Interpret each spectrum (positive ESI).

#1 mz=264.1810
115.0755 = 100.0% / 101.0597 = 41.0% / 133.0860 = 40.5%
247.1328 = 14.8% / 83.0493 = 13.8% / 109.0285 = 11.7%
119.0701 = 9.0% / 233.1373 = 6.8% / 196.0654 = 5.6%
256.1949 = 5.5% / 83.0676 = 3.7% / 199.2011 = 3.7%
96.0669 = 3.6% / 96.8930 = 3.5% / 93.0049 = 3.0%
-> Best ion formula, uncertain: C12H26NO5+. RT = 199 s.
Assigned peaks: 83.0493 = C5H7O+ | 101.0597 = C5H9O2+ | 109.0285 = C6H5O2+ | 115.0755 = C6H11O2+ | 119.0701 = C5H11O3+ | 133.0860 = C6H13O3+ | 233.1373 = C11H21O5+

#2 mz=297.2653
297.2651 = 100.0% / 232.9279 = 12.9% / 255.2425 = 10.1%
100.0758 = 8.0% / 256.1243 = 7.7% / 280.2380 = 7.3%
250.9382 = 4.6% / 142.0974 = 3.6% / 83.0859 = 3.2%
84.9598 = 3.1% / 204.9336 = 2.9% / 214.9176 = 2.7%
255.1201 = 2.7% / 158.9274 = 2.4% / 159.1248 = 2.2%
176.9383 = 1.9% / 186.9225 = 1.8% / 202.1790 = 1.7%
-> Losses from the precursor: NH3 to 280.2380. Low-mass fragments fit 142.0974 C6H12N3O+, 100.0758 C5H10NO+, 83.0859 C6H11+. No formula scored well. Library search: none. RT = 200 s

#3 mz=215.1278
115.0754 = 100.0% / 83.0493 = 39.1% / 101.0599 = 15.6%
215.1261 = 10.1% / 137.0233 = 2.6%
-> Best ion formula, uncertain: C11H19O4+. RT = 243 s.
Assigned peaks: 83.0493 = C5H7O+ | 101.0599 = C5H9O2+ | 115.0754 = C6H11O2+ | 215.1261 = precursor
Ranked candidates for C11H18O4 [M+H]+: methyl 3-(3,4-dihydro-2H-pyran-2-yloxy)-3-methylbutanoate, COC(=O)CC(C)(C)OC1CCC=CO1: 0.27 | not listed: 0.73

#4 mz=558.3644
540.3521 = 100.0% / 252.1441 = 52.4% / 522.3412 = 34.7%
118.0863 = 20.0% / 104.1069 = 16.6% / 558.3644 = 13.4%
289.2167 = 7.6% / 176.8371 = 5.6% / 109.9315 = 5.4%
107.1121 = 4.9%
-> Likely Epicoccamide, CC(CCCCCCCCCCCCCCOC1OC(CO)C(O)C(O)C1O)C(O)=C1C(=O)C(C)N(C)C1=O or a close isomer (C29H51NO9, [M+H]+). RT = 243 s.
Assigned peaks: 104.1069 = C5H14NO+ | 118.0863 = C5H12NO2+ | 252.1441 = C10H22NO6+ | 289.2167 = C19H29O2+ | 522.3412 = C29H48NO7+ | 540.3521 = C29H50NO8+ | 558.3644 = precursor
Ranked candidates for C29H51NO9 [M+H]+: Epicoccamide, CC(CCCCCCCCCCCCCCOC1OC(CO)C(O)C(O)C1O)C(O)=C1C(=O)C(C)N(C)C1=O: 0.70 | not listed: 0.30

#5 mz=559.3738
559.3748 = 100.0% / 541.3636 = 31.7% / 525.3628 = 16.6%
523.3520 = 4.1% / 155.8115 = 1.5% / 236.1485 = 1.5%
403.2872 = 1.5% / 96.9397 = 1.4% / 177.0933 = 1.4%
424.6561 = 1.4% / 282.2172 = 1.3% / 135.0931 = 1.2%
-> Losses from the precursor: H2O to 541.3636, 2 H2O to 523.3520. No formula scored well. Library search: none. RT = 227 s

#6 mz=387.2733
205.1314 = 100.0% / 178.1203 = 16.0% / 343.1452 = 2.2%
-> Best ion formula, uncertain: C20H36N4NaO2+. RT = 180 s.
Assigned peaks: 178.1203 = C9H17NNaO+ | 205.1314 = C10H18N2NaO+

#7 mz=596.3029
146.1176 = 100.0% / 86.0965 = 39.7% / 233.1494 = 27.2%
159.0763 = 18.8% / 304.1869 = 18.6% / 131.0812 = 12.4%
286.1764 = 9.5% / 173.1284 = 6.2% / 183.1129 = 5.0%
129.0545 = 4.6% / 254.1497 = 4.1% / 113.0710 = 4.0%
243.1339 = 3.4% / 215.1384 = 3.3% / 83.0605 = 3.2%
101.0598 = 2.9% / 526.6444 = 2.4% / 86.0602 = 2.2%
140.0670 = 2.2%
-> Low-mass fragments fit 159.0763 C6H11N2O3+, 146.1176 C7H16NO2+, 131.0812 C5H11N2O2+, 86.0965 C5H12N+. No formula scored well. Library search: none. RT = 148 s

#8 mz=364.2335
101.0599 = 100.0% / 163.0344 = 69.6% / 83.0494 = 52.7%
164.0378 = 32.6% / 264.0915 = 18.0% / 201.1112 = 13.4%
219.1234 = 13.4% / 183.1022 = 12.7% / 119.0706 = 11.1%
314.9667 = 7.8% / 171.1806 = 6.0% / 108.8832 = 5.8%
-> Best ion formula, uncertain: C17H34NO7+. RT = 215 s.
Assigned peaks: 83.0494 = C5H7O+ | 101.0599 = C5H9O2+ | 119.0706 = C5H11O3+ | 183.1022 = C10H15O3+ | 219.1234 = C10H19O5+

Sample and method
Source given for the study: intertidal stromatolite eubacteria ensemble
Mass spectrometer: Q Exactive
Preparation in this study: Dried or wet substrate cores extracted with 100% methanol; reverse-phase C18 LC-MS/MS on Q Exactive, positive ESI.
Run details: method: C18 reverse phase, positive ESI, Q Exactive; extract: methanol (100%); core depth: top; material: stromatolite substrate core
Dataset: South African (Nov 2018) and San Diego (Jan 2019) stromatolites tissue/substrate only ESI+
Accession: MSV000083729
